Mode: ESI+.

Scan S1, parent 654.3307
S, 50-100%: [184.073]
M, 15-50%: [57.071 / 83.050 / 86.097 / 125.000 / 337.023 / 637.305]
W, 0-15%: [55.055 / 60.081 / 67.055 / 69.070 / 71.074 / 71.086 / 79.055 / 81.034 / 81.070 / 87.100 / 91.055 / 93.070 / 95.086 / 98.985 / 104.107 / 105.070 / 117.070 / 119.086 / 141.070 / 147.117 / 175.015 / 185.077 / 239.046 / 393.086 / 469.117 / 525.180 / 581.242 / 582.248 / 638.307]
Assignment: Neutral losses: NH3 to 637.305. Best ion formula, uncertain: C33H54NO8P2+. This spectrum alone may not be enough to confirm it. Eluted at 3.2 min.

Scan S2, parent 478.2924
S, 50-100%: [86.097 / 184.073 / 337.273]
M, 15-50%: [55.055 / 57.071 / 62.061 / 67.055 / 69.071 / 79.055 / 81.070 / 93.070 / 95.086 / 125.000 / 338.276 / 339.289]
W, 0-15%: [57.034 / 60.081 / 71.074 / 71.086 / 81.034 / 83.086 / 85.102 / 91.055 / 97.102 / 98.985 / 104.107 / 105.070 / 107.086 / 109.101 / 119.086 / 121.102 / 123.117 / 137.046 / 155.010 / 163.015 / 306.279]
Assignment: Neutral losses: C2H8NO4P to 337.273. Ion formula C23H45NO7P+; adduct and structure open. Likely class: Glycerophospholipids. A better scan would help confirm this. Eluted at 3.3 min.

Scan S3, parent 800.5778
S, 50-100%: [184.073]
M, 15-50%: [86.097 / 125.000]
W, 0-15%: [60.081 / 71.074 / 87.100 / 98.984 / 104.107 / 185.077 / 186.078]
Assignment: Best ion formula, uncertain: C44H83NO9P+. Likely class: Glycerophospholipids. Eluted at 3.3 min.

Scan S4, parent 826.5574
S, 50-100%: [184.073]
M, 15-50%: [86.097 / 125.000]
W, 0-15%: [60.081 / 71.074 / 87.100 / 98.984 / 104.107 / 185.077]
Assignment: Low-mass fragments fit 86.097 C5H12N+, 60.081 C3H10N+. Eluted at 3.3 min.

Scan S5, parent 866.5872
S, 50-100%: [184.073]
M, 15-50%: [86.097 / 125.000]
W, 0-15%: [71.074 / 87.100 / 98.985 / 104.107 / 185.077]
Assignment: Tentatively the lipid PC 40:6;O2 (C48H84NO10P, [M+H]+). Eluted at 3.3 min.

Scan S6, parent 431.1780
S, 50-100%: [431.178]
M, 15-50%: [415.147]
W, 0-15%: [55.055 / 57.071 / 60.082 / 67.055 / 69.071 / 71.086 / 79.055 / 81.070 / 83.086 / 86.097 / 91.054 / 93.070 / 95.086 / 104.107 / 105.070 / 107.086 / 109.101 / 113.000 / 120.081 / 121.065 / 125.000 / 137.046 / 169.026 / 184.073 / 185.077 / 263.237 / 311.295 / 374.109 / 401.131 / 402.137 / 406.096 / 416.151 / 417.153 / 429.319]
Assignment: Low-mass fragments fit 95.086 C7H11+, 86.097 C5H12N+, 81.070 C6H9+, 57.071 C4H9+. Eluted at 3.4 min.

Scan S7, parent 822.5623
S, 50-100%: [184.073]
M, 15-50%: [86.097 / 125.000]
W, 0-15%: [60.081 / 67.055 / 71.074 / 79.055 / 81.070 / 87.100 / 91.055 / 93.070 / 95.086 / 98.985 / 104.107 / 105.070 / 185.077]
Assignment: Best ion formula, uncertain: C44H82NNaO9P+. Likely class: Glycerophospholipids. Another ion of the same compound would help confirm this. Eluted at 3.3 min.

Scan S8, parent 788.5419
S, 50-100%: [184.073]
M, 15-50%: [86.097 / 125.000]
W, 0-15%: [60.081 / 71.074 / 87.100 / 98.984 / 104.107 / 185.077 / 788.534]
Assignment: Probably PS 36:2, C42H78NO10P, as [M+H]+. Eluted at 3.3 min.

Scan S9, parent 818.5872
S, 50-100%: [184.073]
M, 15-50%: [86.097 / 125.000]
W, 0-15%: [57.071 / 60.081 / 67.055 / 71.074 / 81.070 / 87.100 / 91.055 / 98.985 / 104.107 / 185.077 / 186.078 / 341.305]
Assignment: Tentatively the lipid PC 36:2;O2 (C44H84NO10P, [M+H]+). Eluted at 3.3 min.

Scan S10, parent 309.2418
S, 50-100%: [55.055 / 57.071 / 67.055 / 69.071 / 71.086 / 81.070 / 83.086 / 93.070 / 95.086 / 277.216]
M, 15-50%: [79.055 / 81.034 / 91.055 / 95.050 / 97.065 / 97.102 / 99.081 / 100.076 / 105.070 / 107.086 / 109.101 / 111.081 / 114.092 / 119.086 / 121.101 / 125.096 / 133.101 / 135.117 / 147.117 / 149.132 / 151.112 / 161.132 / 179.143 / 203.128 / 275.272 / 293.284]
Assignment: Neutral losses: CH4O to 277.216. Tentatively the lipid FA 18:3;O methyl ester (C19H32O3, [M+H]+). Eluted at 3.3 min.

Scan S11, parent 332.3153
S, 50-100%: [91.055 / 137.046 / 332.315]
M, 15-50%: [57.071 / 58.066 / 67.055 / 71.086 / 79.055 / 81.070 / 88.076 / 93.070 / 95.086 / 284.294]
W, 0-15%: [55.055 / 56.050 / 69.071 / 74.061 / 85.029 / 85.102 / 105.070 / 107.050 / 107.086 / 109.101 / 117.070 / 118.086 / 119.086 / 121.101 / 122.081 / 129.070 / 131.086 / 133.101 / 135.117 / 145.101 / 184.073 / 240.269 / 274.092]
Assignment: Low-mass fragments fit 95.086 C7H11+, 91.055 C7H7+, 88.076 C4H10NO+, 81.070 C6H9+, 71.086 C5H11+, 67.055 C5H7+, 58.066 C3H8N+, 57.071 C4H9+. Possible markers: 91.055 (benzyl or tropylium). Eluted at 3.2 min.

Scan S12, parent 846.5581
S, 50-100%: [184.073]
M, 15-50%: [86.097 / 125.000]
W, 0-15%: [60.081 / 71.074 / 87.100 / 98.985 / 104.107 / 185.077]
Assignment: Tentatively the lipid PC 40:7;O2 (C48H82NO10P, [M+H-H2O]+). Eluted at 3.3 min.

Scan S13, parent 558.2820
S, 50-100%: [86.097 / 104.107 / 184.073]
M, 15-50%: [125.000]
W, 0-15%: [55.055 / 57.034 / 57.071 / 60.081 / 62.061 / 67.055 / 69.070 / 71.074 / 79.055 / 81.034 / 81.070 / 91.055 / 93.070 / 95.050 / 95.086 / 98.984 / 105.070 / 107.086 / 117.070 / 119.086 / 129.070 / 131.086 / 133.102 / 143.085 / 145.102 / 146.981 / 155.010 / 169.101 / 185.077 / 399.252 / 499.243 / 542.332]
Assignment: Low-mass fragments fit 104.107 C5H14NO+, 93.070 C7H9+, 91.055 C7H7+, 86.097 C5H12N+, 81.070 C6H9+, 79.055 C6H7+, 67.055 C5H7+, 60.081 C3H10N+. Possible markers: 104.107 (choline). Eluted at 3.2 min.

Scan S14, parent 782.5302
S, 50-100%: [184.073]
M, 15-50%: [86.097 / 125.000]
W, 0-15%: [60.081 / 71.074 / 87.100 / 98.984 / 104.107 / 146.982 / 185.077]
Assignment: Best ion formula, uncertain: C43H77NO9P+. Eluted at 3.2 min.

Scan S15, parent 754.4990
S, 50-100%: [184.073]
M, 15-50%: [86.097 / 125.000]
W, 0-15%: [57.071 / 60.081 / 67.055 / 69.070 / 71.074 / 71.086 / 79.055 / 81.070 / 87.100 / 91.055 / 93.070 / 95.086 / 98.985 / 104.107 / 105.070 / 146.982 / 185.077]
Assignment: Low-mass fragments fit 86.097 C5H12N+, 60.081 C3H10N+. Tentative formulas, best first: C41H73NO9P+, score 0.47. Eluted at 3.3 min.

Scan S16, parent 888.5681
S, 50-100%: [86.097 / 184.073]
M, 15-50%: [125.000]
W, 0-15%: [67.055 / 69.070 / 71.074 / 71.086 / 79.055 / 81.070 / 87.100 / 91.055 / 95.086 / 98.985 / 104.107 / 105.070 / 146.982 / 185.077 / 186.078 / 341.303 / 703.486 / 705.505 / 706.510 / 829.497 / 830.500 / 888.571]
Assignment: Neutral losses: C3H9N to 829.497. Best ion formula, uncertain: C48H84NNaO10P+. Another ion of the same compound would help confirm this. Eluted at 3.3 min.

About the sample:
Organism: Mus musculus
MS platform: Q Exactive
Run details: latitude and longitude as deposited: 35.19 N, 97.44 W; material: heart slices; method: C8 column, positive mode, Q Exactive; extract: methanol-water (1:1)
Data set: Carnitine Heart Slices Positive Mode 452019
